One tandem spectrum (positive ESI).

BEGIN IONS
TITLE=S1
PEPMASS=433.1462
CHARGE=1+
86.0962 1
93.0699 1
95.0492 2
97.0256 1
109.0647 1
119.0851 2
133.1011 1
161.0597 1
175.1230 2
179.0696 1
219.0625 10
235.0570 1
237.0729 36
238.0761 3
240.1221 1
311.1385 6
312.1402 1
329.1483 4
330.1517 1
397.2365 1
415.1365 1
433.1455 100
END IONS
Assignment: Best ion formula, uncertain: C20H26NaO9+. RT 233 s.
Peaks:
433.1455 = C20H26NaO9+ precursor
237.0729 = C10H14NaO5+
219.0625 = C10H12NaO4+
119.0851 = C9H11+
95.0492 = C6H7O+

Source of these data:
Organism or sample type: Alternaria
MS platform: Q Exactive
This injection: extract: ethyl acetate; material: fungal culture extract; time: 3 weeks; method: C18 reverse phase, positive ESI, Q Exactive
Dataset: Chemical and Genetic Fungal Diversity
